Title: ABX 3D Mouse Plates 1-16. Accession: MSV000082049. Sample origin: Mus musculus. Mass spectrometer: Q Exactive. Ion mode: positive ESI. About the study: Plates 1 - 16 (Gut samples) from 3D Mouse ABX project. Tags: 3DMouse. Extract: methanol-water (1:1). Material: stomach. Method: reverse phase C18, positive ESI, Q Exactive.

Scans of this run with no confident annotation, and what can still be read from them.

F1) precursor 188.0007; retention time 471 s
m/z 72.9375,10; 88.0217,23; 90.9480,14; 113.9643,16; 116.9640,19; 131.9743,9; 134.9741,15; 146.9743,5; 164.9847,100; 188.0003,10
Likely inorganic or metal-containing ion. Estimated probability 0.80.

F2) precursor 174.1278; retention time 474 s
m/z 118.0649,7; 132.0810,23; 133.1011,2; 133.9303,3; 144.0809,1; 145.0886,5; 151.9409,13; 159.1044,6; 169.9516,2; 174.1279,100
[M+H]+ of C12H15N, probably 2,2,4-Trimethyl-1,2-dihydroquinoline, CC1=CC(C)(C)Nc2ccccc21. Estimated probability 0.80.
Fragment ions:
  118.0649 = C8H8N+ (loss of C4H8)
  132.0810 = C9H10N+ (loss of C3H6)
  133.1011 = C10H13+ (loss of C2H3N)
  144.0809 = C10H10N+ (loss of C2H6)
  145.0886 = C10H11N+•
  159.1044 = C11H13N+•
  174.1279 = C12H16N+ (precursor)
Candidates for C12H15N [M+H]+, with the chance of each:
  2,2,4-Trimethyl-1,2-dihydroquinoline, CC1=CC(C)(C)Nc2ccccc21 (80%)
  other (20%)

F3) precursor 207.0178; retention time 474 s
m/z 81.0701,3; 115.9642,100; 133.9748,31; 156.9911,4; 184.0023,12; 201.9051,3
Likely inorganic or metal-containing ion. Estimated probability 0.80.

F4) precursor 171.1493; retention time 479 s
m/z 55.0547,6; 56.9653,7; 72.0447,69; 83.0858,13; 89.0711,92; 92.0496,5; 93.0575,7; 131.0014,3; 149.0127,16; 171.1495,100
[M+H]+ of C9H18N2O; best candidate, uncertain: 3-Cyclohexyl-1,1-dimethylurea, CN(C)C(=O)NC1CCCCC1. Estimated probability 0.57.
Fragment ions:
  55.0547 = C4H7+
  72.0447 = C3H6NO+ (loss of C6H13N)
  83.0858 = C6H11+ (loss of C3H8N2O)
  89.0711 = C3H9N2O+ (loss of C6H10)
  92.0496 = C6H6N+ (loss of C3H13NO)
  171.1495 = C9H19N2O+ (precursor)
Candidates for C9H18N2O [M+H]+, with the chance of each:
  3-Cyclohexyl-1,1-dimethylurea, CN(C)C(=O)NC1CCCCC1 (57%)
  other (43%)

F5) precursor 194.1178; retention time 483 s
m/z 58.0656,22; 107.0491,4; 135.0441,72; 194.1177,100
[M]+ of C11H16NO2; best candidate, uncertain: (4-carboxyphenyl)methyl-trimethylazanium, C[N+](C)(C)Cc1ccc(C(=O)O)cc1. Estimated probability 0.58.
Fragment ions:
  58.0656 = C3H8N+
  107.0491 = C7H7O+ (loss of C4H9NO)
  135.0441 = C8H7O2+ (loss of C3H9N)
  194.1177 = C11H16NO2+ (precursor)
Candidates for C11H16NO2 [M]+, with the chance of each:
  (4-carboxyphenyl)methyl-trimethylazanium, C[N+](C)(C)Cc1ccc(C(=O)O)cc1 (58%)
  (3-carboxyphenyl)methyl-trimethylazanium, C[N+](C)(C)Cc1cccc(C(=O)O)c1 (6%)
  other (36%)

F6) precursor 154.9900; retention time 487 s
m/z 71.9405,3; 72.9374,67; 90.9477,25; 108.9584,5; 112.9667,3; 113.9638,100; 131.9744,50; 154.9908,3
Likely inorganic or metal-containing ion. Estimated probability 0.80.

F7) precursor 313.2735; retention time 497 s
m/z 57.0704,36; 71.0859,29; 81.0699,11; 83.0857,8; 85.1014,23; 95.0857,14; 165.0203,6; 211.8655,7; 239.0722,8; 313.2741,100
Likely the lipid MG 16:0 (C19H38O4, [M+H-H2O]+). Estimated probability 0.78.
Fragment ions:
  57.0704 = C4H9+
  71.0859 = C5H11+
  81.0699 = C6H9+
  83.0857 = C6H11+
  85.1014 = C6H13+
  95.0857 = C7H11+
  313.2741 = C19H37O3+ (precursor)

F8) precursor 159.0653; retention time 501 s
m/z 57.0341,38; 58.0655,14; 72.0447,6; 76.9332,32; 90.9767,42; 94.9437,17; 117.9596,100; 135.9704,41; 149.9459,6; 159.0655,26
Best ion formula, uncertain: C7H11O4+.

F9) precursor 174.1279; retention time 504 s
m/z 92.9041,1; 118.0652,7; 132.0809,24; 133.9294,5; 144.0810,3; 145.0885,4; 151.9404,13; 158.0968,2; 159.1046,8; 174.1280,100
[M+H]+ of C12H15N, probably 2,2,4-Trimethyl-1,2-dihydroquinoline, CC1=CC(C)(C)Nc2ccccc21. Likely class: Quinolines and derivatives. Estimated probability 0.81.
Fragment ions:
  118.0652 = C8H8N+ (loss of C4H8)
  132.0809 = C9H10N+ (loss of C3H6)
  144.0810 = C10H10N+ (loss of C2H6)
  145.0885 = C10H11N+•
  158.0968 = C11H12N+ (loss of CH4)
  159.1046 = C11H13N+•
  174.1280 = C12H16N+ (precursor)
Candidates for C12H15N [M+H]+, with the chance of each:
  2,2,4-Trimethyl-1,2-dihydroquinoline, CC1=CC(C)(C)Nc2ccccc21 (81%)
  other (19%)

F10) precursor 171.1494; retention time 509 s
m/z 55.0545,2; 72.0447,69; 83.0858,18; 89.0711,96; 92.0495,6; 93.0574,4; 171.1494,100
Ion C9H19N2O+, likely [M+H]+ of C9H18N2O; structure open. Estimated probability 0.90.
Fragment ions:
  72.0447 = C3H6NO+ (loss of C6H13N)
  83.0858 = C6H11+ (loss of C3H8N2O)
  89.0711 = C3H9N2O+ (loss of C6H10)
  92.0495 = C6H6N+ (loss of C3H13NO)
  171.1494 = C9H19N2O+ (precursor)
Candidates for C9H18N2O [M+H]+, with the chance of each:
  3-Cyclohexyl-1,1-dimethylurea, CN(C)C(=O)NC1CCCCC1 (28%)
  other (72%)

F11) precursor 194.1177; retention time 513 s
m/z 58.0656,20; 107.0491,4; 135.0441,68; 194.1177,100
[M]+ of C11H16NO2; best candidate, uncertain: (4-carboxyphenyl)methyl-trimethylazanium, C[N+](C)(C)Cc1ccc(C(=O)O)cc1. Estimated probability 0.58.
Fragment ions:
  58.0656 = C3H8N+
  107.0491 = C7H7O+ (loss of C4H9NO)
  135.0441 = C8H7O2+ (loss of C3H9N)
  194.1177 = C11H16NO2+ (precursor)
Candidates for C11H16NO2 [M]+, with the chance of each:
  (4-carboxyphenyl)methyl-trimethylazanium, C[N+](C)(C)Cc1ccc(C(=O)O)cc1 (58%)
  (3-carboxyphenyl)methyl-trimethylazanium, C[N+](C)(C)Cc1cccc(C(=O)O)c1 (6%)
  other (36%)

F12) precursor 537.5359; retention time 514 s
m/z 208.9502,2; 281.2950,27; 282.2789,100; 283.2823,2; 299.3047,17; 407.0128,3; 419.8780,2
Tentatively N-[2-(hexadecanoylamino)ethyl]hexadecanamide, CCCCCCCCCCCCCCCC(=O)NCCNC(=O)CCCCCCCCCCCCCCC or a related isomer (C34H68N2O2, [M+H]+). Likely class: Fatty Acyls. Estimated probability 0.51.
Fragment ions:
  281.2950 = C18H37N2+
  282.2789 = C18H36NO+
Candidates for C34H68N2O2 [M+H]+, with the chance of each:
  N-[2-(hexadecanoylamino)ethyl]hexadecanamide, CCCCCCCCCCCCCCCC(=O)NCCNC(=O)CCCCCCCCCCCCCCC (42%)
  2-hexyl-N-[2-(2-hexyldecanoylamino)ethyl]decanamide, CCCCCCCCC(CCCCCC)C(=O)NCCNC(=O)C(CCCCCC)CCCCCCCC (4%)
  other (54%)

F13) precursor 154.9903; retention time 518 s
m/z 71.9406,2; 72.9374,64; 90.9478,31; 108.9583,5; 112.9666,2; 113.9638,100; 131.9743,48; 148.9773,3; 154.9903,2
Likely inorganic or metal-containing ion. Estimated probability 0.80.

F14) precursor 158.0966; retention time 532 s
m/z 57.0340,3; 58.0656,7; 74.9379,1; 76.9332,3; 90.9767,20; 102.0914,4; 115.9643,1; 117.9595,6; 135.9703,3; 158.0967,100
Likely inorganic or metal-containing ion. A better scan would help confirm this. Estimated probability 0.78.

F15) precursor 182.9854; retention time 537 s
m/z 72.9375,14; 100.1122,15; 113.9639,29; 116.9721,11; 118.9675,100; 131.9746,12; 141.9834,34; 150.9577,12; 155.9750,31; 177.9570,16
Likely inorganic or metal-containing ion. Estimated probability 0.80.

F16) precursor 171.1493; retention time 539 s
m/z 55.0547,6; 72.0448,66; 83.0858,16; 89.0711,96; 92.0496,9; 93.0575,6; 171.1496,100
[M+H]+ of C9H18N2O; best candidate, uncertain: 3-Cyclohexyl-1,1-dimethylurea, CN(C)C(=O)NC1CCCCC1. Estimated probability 0.58.
Fragment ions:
  55.0547 = C4H7+
  72.0448 = C3H6NO+ (loss of C6H13N)
  83.0858 = C6H11+ (loss of C3H8N2O)
  89.0711 = C3H9N2O+ (loss of C6H10)
  92.0496 = C6H6N+ (loss of C3H13NO)
  171.1496 = C9H19N2O+ (precursor)
Candidates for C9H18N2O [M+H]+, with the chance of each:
  3-Cyclohexyl-1,1-dimethylurea, CN(C)C(=O)NC1CCCCC1 (58%)
  other (42%)

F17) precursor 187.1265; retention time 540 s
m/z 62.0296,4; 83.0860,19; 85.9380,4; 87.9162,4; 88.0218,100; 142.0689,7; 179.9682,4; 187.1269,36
[M+H]+ of C9H18N2S, probably 3-cyclohexyl-1,1-dimethylthiourea, CN(C)C(=S)NC1CCCCC1. Estimated probability 0.74.
Fragment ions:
  83.0860 = C6H11+ (*C1CCCCC1)
  88.0218 = C3H6NS+ (loss of C6H13N)
  142.0689 = C7H12NS+ (loss of C2H7N)
  187.1269 = C9H19N2S+ (precursor)
Candidates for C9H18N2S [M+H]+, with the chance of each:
  3-cyclohexyl-1,1-dimethylthiourea, CN(C)C(=S)NC1CCCCC1 (74%)
  other (26%)

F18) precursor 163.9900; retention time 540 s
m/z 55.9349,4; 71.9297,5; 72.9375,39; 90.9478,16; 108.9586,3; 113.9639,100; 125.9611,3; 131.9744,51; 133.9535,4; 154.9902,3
Likely inorganic or metal-containing ion. Estimated probability 0.80.

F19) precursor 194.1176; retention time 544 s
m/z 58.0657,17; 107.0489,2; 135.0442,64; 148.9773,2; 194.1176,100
[M]+ of C11H16NO2; best candidate, uncertain: (4-carboxyphenyl)methyl-trimethylazanium, C[N+](C)(C)Cc1ccc(C(=O)O)cc1. Estimated probability 0.58.
Fragment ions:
  58.0657 = C3H8N+
  135.0442 = C8H7O2+ (loss of C3H9N)
  194.1176 = C11H16NO2+ (precursor)
Candidates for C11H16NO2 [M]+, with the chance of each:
  (4-carboxyphenyl)methyl-trimethylazanium, C[N+](C)(C)Cc1ccc(C(=O)O)cc1 (58%)
  (3-carboxyphenyl)methyl-trimethylazanium, C[N+](C)(C)Cc1cccc(C(=O)O)c1 (6%)
  other (36%)

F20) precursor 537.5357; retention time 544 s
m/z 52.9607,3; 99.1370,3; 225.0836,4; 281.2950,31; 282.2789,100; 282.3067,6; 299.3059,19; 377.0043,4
Tentatively N-[2-(hexadecanoylamino)ethyl]hexadecanamide, CCCCCCCCCCCCCCCC(=O)NCCNC(=O)CCCCCCCCCCCCCCC or a related isomer (C34H68N2O2, [M+H]+). Likely class: Fatty Acyls. Estimated probability 0.51.
Fragment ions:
  281.2950 = C18H37N2+
  282.2789 = C18H36NO+
  299.3059 = C18H39N2O+
Candidates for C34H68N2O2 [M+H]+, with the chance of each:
  N-[2-(hexadecanoylamino)ethyl]hexadecanamide, CCCCCCCCCCCCCCCC(=O)NCCNC(=O)CCCCCCCCCCCCCCC (42%)
  2-hexyl-N-[2-(2-hexyldecanoylamino)ethyl]decanamide, CCCCCCCCC(CCCCCC)C(=O)NCCNC(=O)C(CCCCCC)CCCCCCCC (4%)
  other (54%)

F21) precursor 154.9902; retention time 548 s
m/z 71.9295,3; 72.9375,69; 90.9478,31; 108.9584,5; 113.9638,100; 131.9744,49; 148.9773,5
Likely inorganic or metal-containing ion. Estimated probability 0.80.

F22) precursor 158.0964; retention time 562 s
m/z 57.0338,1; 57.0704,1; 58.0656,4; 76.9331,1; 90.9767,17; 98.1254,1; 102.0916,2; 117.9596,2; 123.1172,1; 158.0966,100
Low-mass fragments fit 58.0656 C3H8N+, 57.0704 C4H9+. No confident formula. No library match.

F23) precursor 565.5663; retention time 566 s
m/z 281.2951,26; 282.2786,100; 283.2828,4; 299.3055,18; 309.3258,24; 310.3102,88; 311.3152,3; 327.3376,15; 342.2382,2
[M+H]+ of C36H72N2O2; probably N-[2-(hexadecanoylamino)ethyl]octadecanamide, CCCCCCCCCCCCCCCCCC(=O)NCCNC(=O)CCCCCCCCCCCCCCC or a near isomer. Likely class: Fatty Acyls. Estimated probability 0.73.
Fragment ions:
  281.2951 = C18H37N2+
  282.2786 = C18H36NO+
  299.3055 = C18H39N2O+
  309.3258 = C20H41N2+
  310.3102 = C20H40NO+
  327.3376 = C20H43N2O+
Candidates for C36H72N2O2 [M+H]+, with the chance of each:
  N-[2-(hexadecanoylamino)ethyl]octadecanamide, CCCCCCCCCCCCCCCCCC(=O)NCCNC(=O)CCCCCCCCCCCCCCC (73%)
  other (27%)

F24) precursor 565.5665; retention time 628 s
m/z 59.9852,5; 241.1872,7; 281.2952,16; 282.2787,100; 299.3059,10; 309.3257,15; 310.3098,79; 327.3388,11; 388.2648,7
[M+H]+ of C36H72N2O2; probably N-[2-(hexadecanoylamino)ethyl]octadecanamide, CCCCCCCCCCCCCCCCCC(=O)NCCNC(=O)CCCCCCCCCCCCCCC or a near isomer. Likely class: Fatty Acyls. Estimated probability 0.73.
Fragment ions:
  281.2952 = C18H37N2+
  282.2787 = C18H36NO+
  299.3059 = C18H39N2O+
  309.3257 = C20H41N2+
  310.3098 = C20H40NO+
  327.3388 = C20H43N2O+
Candidates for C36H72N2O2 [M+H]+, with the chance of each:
  N-[2-(hexadecanoylamino)ethyl]octadecanamide, CCCCCCCCCCCCCCCCCC(=O)NCCNC(=O)CCCCCCCCCCCCCCC (73%)
  other (27%)

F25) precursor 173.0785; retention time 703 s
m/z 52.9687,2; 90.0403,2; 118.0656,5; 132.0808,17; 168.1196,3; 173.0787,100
Likely inorganic or metal-containing ion. A better scan would help confirm this. Estimated probability 0.78.

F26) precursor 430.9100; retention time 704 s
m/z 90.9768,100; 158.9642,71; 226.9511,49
Likely inorganic or metal-containing ion. Estimated probability 0.80.

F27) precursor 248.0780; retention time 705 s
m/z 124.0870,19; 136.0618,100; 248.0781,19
Best ion formula, uncertain: C10H10N5O3+. Estimated probability 0.58.
Fragment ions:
  136.0618 = C5H6N5+
  248.0781 = C10H10N5O3+ (precursor)

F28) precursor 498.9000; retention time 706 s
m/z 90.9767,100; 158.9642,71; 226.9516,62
Probably not a sample metabolite as such: salt cluster ion, C7H3O10F6Na6+. Estimated probability 0.96.

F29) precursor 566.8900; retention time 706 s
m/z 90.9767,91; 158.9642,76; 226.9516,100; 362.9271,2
Likely inorganic or metal-containing ion. Estimated probability 0.80.

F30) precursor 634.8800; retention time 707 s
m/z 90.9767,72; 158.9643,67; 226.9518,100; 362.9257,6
Likely inorganic or metal-containing ion. Estimated probability 0.80.

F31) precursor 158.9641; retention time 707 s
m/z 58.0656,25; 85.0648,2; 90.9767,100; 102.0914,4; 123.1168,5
Likely inorganic or metal-containing ion. A better scan would help confirm this. Estimated probability 0.78.

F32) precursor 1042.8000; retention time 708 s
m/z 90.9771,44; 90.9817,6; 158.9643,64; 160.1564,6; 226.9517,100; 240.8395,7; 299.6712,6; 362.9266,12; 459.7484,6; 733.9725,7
Probably not a sample metabolite as such: salt cluster ion, C15H11O26F6Na14+. Estimated probability 0.90.

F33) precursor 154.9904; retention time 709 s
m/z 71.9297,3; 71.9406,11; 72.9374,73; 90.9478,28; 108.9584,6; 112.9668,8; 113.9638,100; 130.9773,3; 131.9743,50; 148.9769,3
Likely inorganic or metal-containing ion. Estimated probability 0.80.

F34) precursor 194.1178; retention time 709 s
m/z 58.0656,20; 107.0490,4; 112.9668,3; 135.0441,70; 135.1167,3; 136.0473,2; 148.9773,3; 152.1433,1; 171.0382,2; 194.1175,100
[M]+ of C11H16NO2; best candidate, uncertain: (4-carboxyphenyl)methyl-trimethylazanium, C[N+](C)(C)Cc1ccc(C(=O)O)cc1. Estimated probability 0.57.
Fragment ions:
  58.0656 = C3H8N+
  107.0490 = C7H7O+ (loss of C4H9NO)
  135.0441 = C8H7O2+ (loss of C3H9N)
  194.1175 = C11H16NO2+ (precursor)
Candidates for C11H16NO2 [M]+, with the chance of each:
  (4-carboxyphenyl)methyl-trimethylazanium, C[N+](C)(C)Cc1ccc(C(=O)O)cc1 (57%)
  (3-carboxyphenyl)methyl-trimethylazanium, C[N+](C)(C)Cc1cccc(C(=O)O)c1 (6%)
  other (37%)
